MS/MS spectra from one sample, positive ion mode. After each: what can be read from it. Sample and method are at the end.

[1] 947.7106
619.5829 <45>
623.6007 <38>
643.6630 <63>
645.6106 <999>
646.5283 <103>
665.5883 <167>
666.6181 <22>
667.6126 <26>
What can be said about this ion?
Best ion formula, uncertain: C61H96NaO6+. A better scan would help confirm this. RT = 1573 s

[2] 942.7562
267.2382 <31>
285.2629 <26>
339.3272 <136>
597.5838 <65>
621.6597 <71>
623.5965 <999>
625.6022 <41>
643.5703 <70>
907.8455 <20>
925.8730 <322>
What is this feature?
Best ion formula, uncertain: C61H100NO6+. RT = 1574 s.
Assigned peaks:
  339.3272 C22H43O2+
  597.5838 C38H77O4+
  623.5965 C40H79O4+

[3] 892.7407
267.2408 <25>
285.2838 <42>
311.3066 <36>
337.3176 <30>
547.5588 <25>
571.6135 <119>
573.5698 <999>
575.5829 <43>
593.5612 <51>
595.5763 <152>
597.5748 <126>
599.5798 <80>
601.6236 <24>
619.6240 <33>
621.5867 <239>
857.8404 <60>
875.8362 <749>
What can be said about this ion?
Best ion formula, uncertain: C57H98NO6+. A better scan would help confirm this. RT = 1575 s

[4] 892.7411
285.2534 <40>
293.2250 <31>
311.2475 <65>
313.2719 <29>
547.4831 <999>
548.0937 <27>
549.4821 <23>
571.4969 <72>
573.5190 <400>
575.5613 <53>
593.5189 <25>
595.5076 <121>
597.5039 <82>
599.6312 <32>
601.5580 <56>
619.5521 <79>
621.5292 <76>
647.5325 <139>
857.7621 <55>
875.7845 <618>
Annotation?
Best ion formula, uncertain: C57H98NO6+. RT = 1584 s

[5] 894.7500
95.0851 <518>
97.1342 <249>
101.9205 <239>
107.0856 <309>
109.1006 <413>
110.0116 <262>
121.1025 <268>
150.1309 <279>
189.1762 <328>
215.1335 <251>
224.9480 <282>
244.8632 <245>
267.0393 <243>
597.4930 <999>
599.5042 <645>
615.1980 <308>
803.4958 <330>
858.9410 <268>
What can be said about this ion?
Best ion formula, uncertain: C57H98NO6+. What was isolated is the M+2 isotope of that ion. RT = 1585 s

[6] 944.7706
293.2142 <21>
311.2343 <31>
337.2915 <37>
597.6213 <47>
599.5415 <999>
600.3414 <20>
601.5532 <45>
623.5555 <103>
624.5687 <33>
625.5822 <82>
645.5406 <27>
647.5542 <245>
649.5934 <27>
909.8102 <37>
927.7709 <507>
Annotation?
Best ion formula, uncertain: C61H102NO6+. RT = 1590 s.
Assigned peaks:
  599.5415 C40H71O3+
  623.5555 C46H71+
  927.7709 C61H101NO5+•

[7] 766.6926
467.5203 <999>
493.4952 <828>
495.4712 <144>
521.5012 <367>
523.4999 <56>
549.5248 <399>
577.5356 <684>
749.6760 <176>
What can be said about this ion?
Best ion formula, uncertain: C47H92NO6+. RT = 1596 s

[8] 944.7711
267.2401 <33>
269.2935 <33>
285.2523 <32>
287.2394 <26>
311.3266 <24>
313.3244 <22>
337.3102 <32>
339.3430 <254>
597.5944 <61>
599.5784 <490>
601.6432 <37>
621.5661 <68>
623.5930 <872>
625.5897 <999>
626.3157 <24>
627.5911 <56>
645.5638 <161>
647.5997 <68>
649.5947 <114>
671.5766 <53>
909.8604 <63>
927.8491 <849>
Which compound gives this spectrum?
Best ion formula, uncertain: C61H102NO6+. RT = 1598 s

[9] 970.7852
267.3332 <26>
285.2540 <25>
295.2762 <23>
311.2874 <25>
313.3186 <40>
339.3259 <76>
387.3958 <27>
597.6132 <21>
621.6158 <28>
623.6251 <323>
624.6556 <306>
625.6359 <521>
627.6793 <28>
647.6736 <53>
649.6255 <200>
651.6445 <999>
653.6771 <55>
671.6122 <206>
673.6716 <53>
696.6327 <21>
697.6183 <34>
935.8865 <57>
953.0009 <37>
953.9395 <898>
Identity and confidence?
Best ion formula, uncertain: C63H104NO6+. RT = 1598 s.
Assigned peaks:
  339.3259 C22H43O2+
  624.6556 C45H84+•
  647.6736 C44H87O2+
  651.6445 C46H83O+
  671.6122 C48H79O+

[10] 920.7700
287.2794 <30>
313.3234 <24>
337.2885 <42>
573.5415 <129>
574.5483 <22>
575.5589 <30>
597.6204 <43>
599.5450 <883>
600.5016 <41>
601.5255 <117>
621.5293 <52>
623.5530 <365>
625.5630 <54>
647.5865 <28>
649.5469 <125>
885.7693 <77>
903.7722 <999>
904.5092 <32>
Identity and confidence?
Best ion formula, uncertain: C59H102NO6+. RT = 1601 s.
Assigned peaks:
  337.2885 C25H37+
  573.5415 C42H69+
  597.6204 C39H81O3+
  599.5450 C43H69N+•
  600.5016 C38H66NO4+
  601.5255 C42H67NO+•
  649.5469 C43H71NO3+•
  903.7722 C59H101NO5+•

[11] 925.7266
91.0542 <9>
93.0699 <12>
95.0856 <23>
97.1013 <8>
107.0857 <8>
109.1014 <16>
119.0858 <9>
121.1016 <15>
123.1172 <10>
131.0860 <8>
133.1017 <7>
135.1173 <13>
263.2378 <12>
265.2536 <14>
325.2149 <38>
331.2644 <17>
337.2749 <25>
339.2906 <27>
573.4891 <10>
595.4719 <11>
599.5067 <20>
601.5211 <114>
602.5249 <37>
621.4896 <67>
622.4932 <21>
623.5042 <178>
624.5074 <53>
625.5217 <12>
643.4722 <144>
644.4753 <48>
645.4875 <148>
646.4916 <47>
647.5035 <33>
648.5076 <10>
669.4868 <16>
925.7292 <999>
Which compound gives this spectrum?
Best ion formula, uncertain: C59H98NaO6+. RT = 1608 s.
Assigned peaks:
  91.0542 C7H7+
  93.0699 C7H9+
  95.0856 C7H11+
  97.1013 C7H13+
  107.0857 C8H11+
  109.1014 C8H13+
  119.0858 C9H11+
  121.1016 C9H13+
  123.1172 C9H15+
  131.0860 C10H11+
  133.1017 C10H13+
  135.1173 C10H15+
  263.2378 C18H31O+
  265.2536 C18H33O+
  325.2149 C20H30NaO2+
  331.2644 C22H35O2+
  337.2749 C21H37O3+
  339.2906 C21H39O3+
  599.5067 C39H67O4+
  601.5211 C39H69O4+
  621.4896 C41H65O4+
  625.5217 C41H69O4+
  669.4868 C43H66NaO4+
  925.7292 precursor

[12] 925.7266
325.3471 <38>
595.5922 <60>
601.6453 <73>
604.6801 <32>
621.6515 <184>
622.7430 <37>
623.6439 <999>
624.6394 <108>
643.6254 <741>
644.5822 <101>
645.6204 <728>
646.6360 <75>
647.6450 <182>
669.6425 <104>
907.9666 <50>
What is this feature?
Best ion formula, uncertain: C59H98NaO6+. A better scan would help confirm this. RT = 1608 s.
Assigned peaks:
  643.6254 C40H83O5+
  645.6204 C43H81O3+
  669.6425 C42H85O5+

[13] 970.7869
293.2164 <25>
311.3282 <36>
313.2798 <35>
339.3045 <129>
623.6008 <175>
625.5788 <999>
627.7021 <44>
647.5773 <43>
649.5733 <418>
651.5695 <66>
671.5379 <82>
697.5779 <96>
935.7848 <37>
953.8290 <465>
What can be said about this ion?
Best ion formula, uncertain: C63H104NO6+. RT = 1608 s.
Assigned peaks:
  339.3045 C25H39+
  625.5788 C39H77O5+
  647.5773 C45H75O2+
  649.5733 C48H73+
  651.5695 C44H75O3+
  697.5779 C45H77O5+

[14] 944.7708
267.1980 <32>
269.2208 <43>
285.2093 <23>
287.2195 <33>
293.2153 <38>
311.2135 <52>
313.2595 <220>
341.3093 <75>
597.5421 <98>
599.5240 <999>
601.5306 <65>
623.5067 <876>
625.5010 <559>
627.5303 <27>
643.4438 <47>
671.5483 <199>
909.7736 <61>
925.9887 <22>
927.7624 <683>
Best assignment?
Best ion formula, uncertain: C61H102NO6+. RT = 1611 s.
Assigned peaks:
  597.5421 C44H69+
  599.5240 C36H71O6+
  623.5067 C41H67O4+
  625.5010 C44H65O2+
  671.5483 C42H73NO5+•

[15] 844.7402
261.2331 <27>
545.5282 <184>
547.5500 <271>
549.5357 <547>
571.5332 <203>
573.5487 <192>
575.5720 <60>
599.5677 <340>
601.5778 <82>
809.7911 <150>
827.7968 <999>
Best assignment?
The ion is C53H98NO6+. A better scan would help confirm this. RT = 1612 s

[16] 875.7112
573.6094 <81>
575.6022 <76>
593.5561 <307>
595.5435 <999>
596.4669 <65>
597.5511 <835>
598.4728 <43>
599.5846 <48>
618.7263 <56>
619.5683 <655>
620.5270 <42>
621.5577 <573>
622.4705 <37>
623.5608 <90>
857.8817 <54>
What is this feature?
C55H96NaO6+; most likely C55H96O6 as [M+Na]+. No structure assigned. Class: Glycerolipids. A better scan would help confirm this. RT = 1613 s.
Assigned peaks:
  619.5683 C40H75O4+
  621.5577 C41H74NaO2+

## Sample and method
Organism or sample type: Homo sapiens
Mass spectrometer: LTQ Velos ETD
Material: blood plasma
Method: LC-MS/MS lipidomics, positive mode
Title: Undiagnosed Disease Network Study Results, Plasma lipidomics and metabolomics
